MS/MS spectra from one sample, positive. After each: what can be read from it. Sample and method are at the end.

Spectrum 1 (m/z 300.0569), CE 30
74.0060[6%] C2H4NS+;74.0237[2%];84.0445[7%] C4H6NO+;85.0284[16%] C4H5O2+;116.0164[11%] C4H6NOS+;120.0113[6%] C3H6NO2S+;120.9953[7%] C3H5O3S+;130.0498[17%] C5H8NO3+;162.0219[100%] C5H8NO3S+;226.8497[2%];258.0464[2%];300.0567[7%] precursor
Assignment: C9H18NO6S2+; most likely C9H17NO6S2 as [M+H]+. No structure assigned.

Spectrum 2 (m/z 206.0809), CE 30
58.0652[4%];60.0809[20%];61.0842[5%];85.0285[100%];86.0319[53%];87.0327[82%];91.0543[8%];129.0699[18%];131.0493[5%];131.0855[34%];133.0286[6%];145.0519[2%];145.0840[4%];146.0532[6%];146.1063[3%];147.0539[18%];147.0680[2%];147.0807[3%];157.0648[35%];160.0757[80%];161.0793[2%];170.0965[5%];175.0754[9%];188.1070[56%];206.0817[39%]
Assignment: Best ion formula, uncertain: C11H12NO3+.

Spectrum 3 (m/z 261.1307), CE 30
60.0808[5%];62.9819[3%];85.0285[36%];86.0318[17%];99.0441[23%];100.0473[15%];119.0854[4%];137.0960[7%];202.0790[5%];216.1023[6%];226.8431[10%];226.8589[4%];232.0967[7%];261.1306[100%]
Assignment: By mass alone: 137.0960 C9H13O+, 119.0854 C9H11+, 60.0808 C3H10N+.

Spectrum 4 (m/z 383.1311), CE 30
86.0965[4%];100.0757[4%];100.1120[7%];169.1334[3%];199.0216[3%];207.0990[100%] C10H16NaO3+;226.8409[6%];226.8491[8%];226.8567[8%];383.1315[70%] precursor
Assignment: Best ion formula, uncertain: C16H24NaO9+.
Chance of each structure for C16H24O9 [M+Na]+: CC(=CC1C(C(=O)OC2OC(C(=O)O)C(O)C(O)C2O)C1(C)C)CO (0.20); other (0.80)

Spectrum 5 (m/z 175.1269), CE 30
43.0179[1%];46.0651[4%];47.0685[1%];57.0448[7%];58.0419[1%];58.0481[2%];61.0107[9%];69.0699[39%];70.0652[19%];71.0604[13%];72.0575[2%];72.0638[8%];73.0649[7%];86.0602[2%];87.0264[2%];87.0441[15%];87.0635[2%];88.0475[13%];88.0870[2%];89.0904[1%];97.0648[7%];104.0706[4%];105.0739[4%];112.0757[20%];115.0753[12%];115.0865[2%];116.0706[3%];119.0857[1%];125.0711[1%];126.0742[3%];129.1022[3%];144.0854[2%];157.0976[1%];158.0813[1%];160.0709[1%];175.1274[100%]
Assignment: C7H16N3O2+; most likely C7H15N3O2 as [M+H]+. No structure assigned. The selected precursor is its M+1 isotope peak.

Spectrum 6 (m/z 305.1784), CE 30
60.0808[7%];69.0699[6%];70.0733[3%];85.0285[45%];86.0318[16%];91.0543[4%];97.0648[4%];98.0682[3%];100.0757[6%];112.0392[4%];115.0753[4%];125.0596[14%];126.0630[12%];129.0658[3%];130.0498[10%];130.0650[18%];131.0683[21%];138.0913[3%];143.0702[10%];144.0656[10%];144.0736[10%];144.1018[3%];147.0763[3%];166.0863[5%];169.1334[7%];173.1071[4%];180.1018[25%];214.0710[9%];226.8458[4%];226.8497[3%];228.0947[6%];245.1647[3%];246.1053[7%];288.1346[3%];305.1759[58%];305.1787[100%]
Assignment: C14H26NO6+; most likely C14H25NO6 as [M+H]+. No structure assigned. The selected precursor is its M+1 isotope peak.

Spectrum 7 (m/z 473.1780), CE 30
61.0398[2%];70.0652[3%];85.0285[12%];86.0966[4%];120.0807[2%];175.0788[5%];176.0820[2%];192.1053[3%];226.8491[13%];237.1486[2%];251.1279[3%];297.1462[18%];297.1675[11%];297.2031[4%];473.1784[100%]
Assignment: Losses from the precursor: C6H8O6 to 297.1462. By mass alone: 120.0807 C8H10N+, 86.0966 C5H12N+, 85.0285 C4H5O2+, 70.0652 C4H8N+.

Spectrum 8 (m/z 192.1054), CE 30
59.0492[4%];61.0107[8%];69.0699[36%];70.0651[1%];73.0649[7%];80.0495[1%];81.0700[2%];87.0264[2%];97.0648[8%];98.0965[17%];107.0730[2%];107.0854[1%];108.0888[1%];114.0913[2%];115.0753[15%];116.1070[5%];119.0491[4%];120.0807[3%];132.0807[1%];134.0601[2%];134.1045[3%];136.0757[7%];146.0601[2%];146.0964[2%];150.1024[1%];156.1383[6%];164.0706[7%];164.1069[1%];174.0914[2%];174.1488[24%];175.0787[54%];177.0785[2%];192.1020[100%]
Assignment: Losses from the precursor: NH3 to 175.0787. By mass alone: 116.1070 C6H14NO+, 115.0753 C6H11O2+, 98.0965 C6H12N+, 73.0649 C4H9O+, 69.0699 C5H9+, 59.0492 C3H7O+.

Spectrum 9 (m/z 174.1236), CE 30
43.0178[1%] C2H3O+;45.0335[1%];46.0651[3%] C2H8N+;57.0448[9%] C2H5N2+;58.0652[2%] C3H8N+;59.0730[2%];60.0808[11%] C3H10N+;69.0335[1%];69.0699[2%] C5H9+;70.0652[2%] C4H8N+;71.0604[17%] C3H7N2+;73.0649[1%];82.0652[1%] C5H8N+ (C2H8N2O2 lost);84.0808[2%] C5H10N+ (C2H6N2O2 lost);85.0285[1%];86.0318[1%];86.0601[4%] C4H8NO+ (C3H8N2O lost);87.0441[23%] C4H7O2+ (C3H9N3 lost);88.0758[6%] C4H10NO+ (C3H6N2O lost);88.0870[2%] C3H10N3+ (C4H6O2 lost);97.0648[1%];97.0761[1%] C5H9N2+ (C2H7NO2 lost);104.0706[7%] C4H10NO2+ (C3H6N2 lost);110.0964[2%];114.0549[1%];125.0709[4%] C6H9N2O+ (CH7NO lost);128.0706[1%];131.0730[1%];138.0913[3%];143.0815[3%] C6H11N2O2+ (CH5N lost);146.0600[1%];146.0964[1%];156.1019[7%];156.1383[1%];159.0678[12%];174.1236[100%] precursor
Assignment: C7H16N3O2+; most likely C7H15N3O2 as [M+H]+. No structure assigned.

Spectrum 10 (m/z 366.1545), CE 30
60.0808[7%] C3H10N+;83.0856[5%] C6H11+;85.0285[31%] C4H5O2+;100.1121[48%] C6H14N+;131.0490[2%];144.1019[4%] C7H14NO2+;159.0440[90%] C10H7O2+;187.0389[4%] C11H7O3+;205.0494[7%] C11H9O4+;226.8453[3%];226.8492[2%];226.8509[3%];289.0706[7%] C15H13O6+ (C3H11NO lost);366.1546[100%] precursor
Assignment: C18H24NO7+; most likely C18H23NO7 as [M+H]+. No structure assigned.

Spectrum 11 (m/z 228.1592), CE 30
69.0699[1%] C5H9+;70.0652[2%] C4H8N+;72.0444[1%] C3H6NO+;79.0543[1%] C6H7+;80.0495[1%] C5H6N+;81.0336[1%] C5H5O+;81.0699[1%] C6H9+;82.0651[1%] C5H8N+;84.0444[3%] C4H6NO+;84.0808[1%] C5H10N+;85.0284[2%] C4H5O2+;87.0441[1%] C4H7O2+;91.0544[1%] C7H7+;93.0699[1%] C7H9+;94.0652[3%] C6H8N+;95.0855[1%] C7H11+;96.0809[1%] C6H10N+;100.0757[11%] C5H10NO+;101.0790[7%];105.0698[1%] C8H9+;107.0855[1%] C8H11+;108.0808[1%] C7H10N+;126.0550[6%] C6H8NO2+;128.0681[1%];136.0758[2%];147.1167[1%] C11H15+ (CH7NO3 lost);164.1070[1%] C10H14NO+ (C2H8O2 lost);164.1433[1%] C11H18N+ (CH2O2 + H2O lost);169.1335[5%];170.1370[13%];192.1382[6%] C12H18NO+ (2 H2O lost);210.0759[1%];210.1124[1%];210.1488[12%] C12H20NO2+ (H2O lost);214.0736[1%];228.1593[100%] precursor
Assignment: Best ion formula, uncertain: C12H22NO3+.

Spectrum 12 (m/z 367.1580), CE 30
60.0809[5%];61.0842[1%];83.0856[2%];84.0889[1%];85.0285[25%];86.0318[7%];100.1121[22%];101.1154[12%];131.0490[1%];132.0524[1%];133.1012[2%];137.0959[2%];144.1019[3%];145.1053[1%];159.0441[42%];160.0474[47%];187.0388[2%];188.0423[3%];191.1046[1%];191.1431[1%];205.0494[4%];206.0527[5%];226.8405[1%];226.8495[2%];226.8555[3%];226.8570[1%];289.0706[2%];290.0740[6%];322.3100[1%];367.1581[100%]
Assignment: C18H24NO7+; most likely C18H23NO7 as [M+H]+. No structure assigned. The selected precursor is its M+1 isotope peak.

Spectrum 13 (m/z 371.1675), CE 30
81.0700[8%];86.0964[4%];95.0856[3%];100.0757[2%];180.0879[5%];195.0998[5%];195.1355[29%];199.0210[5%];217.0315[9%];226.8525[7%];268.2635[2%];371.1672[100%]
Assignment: Losses from the precursor: C6H8O6 to 195.1355. By mass alone: 100.0757 C5H10NO+, 95.0856 C7H11+, 86.0964 C5H12N+, 81.0700 C6H9+.

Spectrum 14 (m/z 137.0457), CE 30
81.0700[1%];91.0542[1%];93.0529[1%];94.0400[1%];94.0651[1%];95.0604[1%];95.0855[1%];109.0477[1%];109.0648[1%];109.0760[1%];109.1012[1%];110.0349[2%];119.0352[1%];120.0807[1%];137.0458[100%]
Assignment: C5H5N4O+; most likely C5H4N4O as [M+H]+. No structure assigned.

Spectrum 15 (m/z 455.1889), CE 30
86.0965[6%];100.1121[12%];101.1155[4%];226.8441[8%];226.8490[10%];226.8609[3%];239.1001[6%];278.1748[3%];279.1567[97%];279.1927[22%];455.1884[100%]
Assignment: Losses from the precursor: C6H8O6 to 279.1567. By mass alone: 100.1121 C6H14N+, 86.0965 C5H12N+.

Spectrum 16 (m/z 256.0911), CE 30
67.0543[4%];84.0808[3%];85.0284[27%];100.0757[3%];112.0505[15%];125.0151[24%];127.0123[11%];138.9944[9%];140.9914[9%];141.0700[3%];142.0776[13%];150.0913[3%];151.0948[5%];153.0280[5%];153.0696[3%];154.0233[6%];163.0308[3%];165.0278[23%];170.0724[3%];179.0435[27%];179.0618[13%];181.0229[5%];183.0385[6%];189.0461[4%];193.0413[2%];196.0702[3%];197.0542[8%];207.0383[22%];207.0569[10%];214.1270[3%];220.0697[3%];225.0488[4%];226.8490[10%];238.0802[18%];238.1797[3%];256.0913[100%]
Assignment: Best ion formula, uncertain: C13H17ClNO2+. The selected precursor is its M+2 isotope peak.
